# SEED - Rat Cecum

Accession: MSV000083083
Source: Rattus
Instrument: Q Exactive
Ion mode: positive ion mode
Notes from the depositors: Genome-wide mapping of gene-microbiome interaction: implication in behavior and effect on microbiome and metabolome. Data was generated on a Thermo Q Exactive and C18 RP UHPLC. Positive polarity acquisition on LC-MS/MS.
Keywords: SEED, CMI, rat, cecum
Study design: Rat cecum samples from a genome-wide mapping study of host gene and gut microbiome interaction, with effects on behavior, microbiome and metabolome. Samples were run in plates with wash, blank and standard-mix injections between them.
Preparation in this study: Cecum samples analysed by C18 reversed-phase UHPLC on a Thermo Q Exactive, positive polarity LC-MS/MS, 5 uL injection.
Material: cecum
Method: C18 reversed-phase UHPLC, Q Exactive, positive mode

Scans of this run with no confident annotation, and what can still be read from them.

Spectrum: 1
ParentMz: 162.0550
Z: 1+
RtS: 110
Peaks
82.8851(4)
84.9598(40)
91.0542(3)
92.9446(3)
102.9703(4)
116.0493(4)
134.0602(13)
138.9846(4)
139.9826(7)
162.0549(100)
Ion formula probably C9H8NO2+.

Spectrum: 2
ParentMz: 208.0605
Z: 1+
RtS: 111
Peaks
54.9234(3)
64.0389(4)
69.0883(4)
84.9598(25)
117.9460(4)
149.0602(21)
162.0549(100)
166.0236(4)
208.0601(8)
C10H10NO4+; most likely C10H9NO4 as [M+H]+. No structure assigned.
Peak formulas, by exact mass: 208.0601 = C10H10NO4+ precursor | 162.0549 = C9H8NO2+ loss of CH2O2 | 149.0602 = C9H9O2+ loss of CHNO2

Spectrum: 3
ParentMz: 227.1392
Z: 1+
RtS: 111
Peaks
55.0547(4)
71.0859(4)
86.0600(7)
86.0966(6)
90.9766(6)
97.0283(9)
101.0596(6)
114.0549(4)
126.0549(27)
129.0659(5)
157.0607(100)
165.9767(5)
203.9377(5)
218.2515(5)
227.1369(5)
Tentatively pentobarbital, CCCC(C)C1(CC)C(=O)NC(=O)NC1=O (C11H18N2O3, [M+H]+).
Peak formulas, by exact mass: 227.1369 = C11H19N2O3+ precursor | 157.0607 = C6H9N2O3+ loss of C5H10 | 129.0659 = C5H9N2O2+ loss of C6H10O | 126.0549 = C6H8NO2+ | 114.0549 = C5H8NO2+ | 101.0596 = C5H9O2+ | 97.0283 = C5H5O2+ | 86.0966 = C5H12N+ | 86.0600 = C4H8NO+ | 71.0859 = C5H11+ | 55.0547 = C4H7+
Chance of each structure for C11H18N2O3 [M+H]+: 0.61 pentobarbital, CCCC(C)C1(CC)C(=O)NC(=O)NC1=O | 0.14 Amobarbital, CCC1(CCC(C)C)C(=O)N=C(O)NC1=O | 0.08 5-ethyl-5-pentan-3-yl-1,3-diazinane-2,4,6-trione, CCC(CC)C1(CC)C(=O)NC(=O)NC1=O | 0.17 other

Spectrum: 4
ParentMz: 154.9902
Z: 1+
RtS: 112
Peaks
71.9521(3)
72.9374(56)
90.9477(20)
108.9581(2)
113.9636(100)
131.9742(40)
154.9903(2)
Reads as inorganic or metal-containing ion.

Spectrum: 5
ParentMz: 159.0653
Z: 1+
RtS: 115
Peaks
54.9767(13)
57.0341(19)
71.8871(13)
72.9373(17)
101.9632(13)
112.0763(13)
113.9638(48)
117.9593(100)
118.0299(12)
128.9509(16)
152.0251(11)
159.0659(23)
Ion formula probably C7H11O4+. This scan alone may not settle the call. Much of the strong signal is not assigned to this ion.

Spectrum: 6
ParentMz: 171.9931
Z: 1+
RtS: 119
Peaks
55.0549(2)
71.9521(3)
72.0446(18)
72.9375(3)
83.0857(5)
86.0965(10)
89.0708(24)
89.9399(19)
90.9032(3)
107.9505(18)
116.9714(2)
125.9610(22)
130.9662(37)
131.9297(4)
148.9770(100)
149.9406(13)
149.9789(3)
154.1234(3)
Reads as inorganic or metal-containing ion.

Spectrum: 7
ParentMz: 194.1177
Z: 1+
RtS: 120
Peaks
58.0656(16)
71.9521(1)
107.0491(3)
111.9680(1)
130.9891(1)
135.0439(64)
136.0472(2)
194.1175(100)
Tentatively (4-carboxyphenyl)methyl-trimethylazanium, C[N+](C)(C)Cc1ccc(C(=O)O)cc1 (C11H16NO2, [M]+).
Peak formulas, by exact mass: 194.1175 = C11H16NO2+ precursor | 135.0439 = C8H7O2+ loss of C3H9N | 107.0491 = C7H7O+ loss of C4H9NO | 58.0656 = C3H8N+
Chance of each structure for C11H16NO2 [M]+: 0.58 (4-carboxyphenyl)methyl-trimethylazanium, C[N+](C)(C)Cc1ccc(C(=O)O)cc1 | 0.06 (3-carboxyphenyl)methyl-trimethylazanium, C[N+](C)(C)Cc1cccc(C(=O)O)c1 | 0.36 other

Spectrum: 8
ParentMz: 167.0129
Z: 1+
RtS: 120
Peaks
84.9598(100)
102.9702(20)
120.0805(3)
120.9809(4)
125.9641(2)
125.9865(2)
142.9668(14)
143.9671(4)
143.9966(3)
Likely calcium adduct ion: CaC5H7N2O2+.

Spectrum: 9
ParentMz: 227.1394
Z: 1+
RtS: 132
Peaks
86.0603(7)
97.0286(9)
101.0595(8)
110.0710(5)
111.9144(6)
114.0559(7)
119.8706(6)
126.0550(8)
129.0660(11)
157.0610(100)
Tentatively pentobarbital, CCCC(C)C1(CC)C(=O)NC(=O)NC1=O (C11H18N2O3, [M+H]+).
Peak formulas, by exact mass: 157.0610 = C6H9N2O3+ loss of C5H10 | 129.0660 = C5H9N2O2+ loss of C6H10O | 126.0550 = C6H8NO2+ | 114.0559 = C5H8NO2+ | 101.0595 = C5H9O2+ | 97.0286 = C5H5O2+ | 86.0603 = C4H8NO+
Chance of each structure for C11H18N2O3 [M+H]+: 0.61 pentobarbital, CCCC(C)C1(CC)C(=O)NC(=O)NC1=O | 0.14 Amobarbital, CCC1(CCC(C)C)C(=O)N=C(O)NC1=O | 0.08 5-ethyl-5-pentan-3-yl-1,3-diazinane-2,4,6-trione, CCC(CC)C1(CC)C(=O)NC(=O)NC1=O | 0.17 other

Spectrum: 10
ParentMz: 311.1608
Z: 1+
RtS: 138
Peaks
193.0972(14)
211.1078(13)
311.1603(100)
Ion formula probably C15H23N2O5+. This scan alone may not settle the call.
Peak formulas, by exact mass: 311.1603 = C15H23N2O5+ precursor | 211.1078 = C10H15N2O3+ | 193.0972 = C10H13N2O2+

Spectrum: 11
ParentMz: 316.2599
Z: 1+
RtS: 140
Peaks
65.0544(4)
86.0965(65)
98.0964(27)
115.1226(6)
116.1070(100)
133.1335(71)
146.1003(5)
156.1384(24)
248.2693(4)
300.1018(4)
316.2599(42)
By mass alone: 156.1384 C9H18NO+, 133.1335 C6H17N2O+, 116.1070 C6H14NO+, 115.1226 C6H15N2+, 98.0964 C6H12N+, 86.0965 C5H12N+. Tentative formulas, best first: C16H34N3O3+, score 0.14.

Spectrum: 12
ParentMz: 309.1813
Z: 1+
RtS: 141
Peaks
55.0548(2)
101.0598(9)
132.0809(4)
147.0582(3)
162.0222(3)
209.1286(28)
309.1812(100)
Ion formula probably C16H25N2O4+. This scan alone may not settle the call.
Peak formulas, by exact mass: 309.1812 = C16H25N2O4+ precursor | 209.1286 = C11H17N2O2+ | 132.0809 = C9H10N+ | 101.0598 = C5H9O2+ | 55.0548 = C4H7+

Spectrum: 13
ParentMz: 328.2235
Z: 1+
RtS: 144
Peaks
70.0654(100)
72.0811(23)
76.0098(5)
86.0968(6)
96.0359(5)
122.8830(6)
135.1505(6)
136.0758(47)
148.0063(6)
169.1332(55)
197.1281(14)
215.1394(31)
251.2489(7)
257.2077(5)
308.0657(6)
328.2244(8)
[M+H]+ of C16H29N3O4; a weak lead is Ile-Pro-Val, CCC(C)C(N)C(=O)N1CCCC1C(=O)NC(C(=O)O)C(C)C or something close to it.
Peak formulas, by exact mass: 328.2244 = C16H30N3O4+ precursor | 215.1394 = C10H19N2O3+ | 197.1281 = C10H17N2O2+ | 169.1332 = C9H17N2O+ | 136.0758 = C8H10NO+ | 86.0968 = C5H12N+ | 72.0811 = C4H10N+ | 70.0654 = C4H8N+

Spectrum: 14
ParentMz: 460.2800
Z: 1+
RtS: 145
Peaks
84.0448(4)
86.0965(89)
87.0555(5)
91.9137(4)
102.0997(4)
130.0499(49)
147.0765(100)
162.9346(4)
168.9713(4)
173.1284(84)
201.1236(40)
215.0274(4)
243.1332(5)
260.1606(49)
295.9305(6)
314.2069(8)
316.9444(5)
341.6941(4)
Tentative formulas, best first: C25H38N3O5+, score 0.51. If right, neutral C25H37N3O5, [M+H]+. Assuming C25H38N3O5+: fragments: 314.2069 C15H28N3O4+, 260.1606 C11H22N3O4+, 243.1332 C11H19N2O4+, 201.1236 C9H17N2O3+, 173.1284 C8H17N2O2+, 147.0765 C5H11N2O3+, 130.0499 C5H8NO3+, 87.0555 C3H7N2O+, 86.0965 C5H12N+, 84.0448 C4H6NO+.

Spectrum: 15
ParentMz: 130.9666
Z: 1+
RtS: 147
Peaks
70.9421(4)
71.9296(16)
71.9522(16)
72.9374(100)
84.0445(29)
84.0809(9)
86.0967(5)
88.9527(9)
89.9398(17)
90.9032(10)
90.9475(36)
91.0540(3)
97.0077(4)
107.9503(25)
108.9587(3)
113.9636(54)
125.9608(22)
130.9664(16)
Reads as inorganic or metal-containing ion.
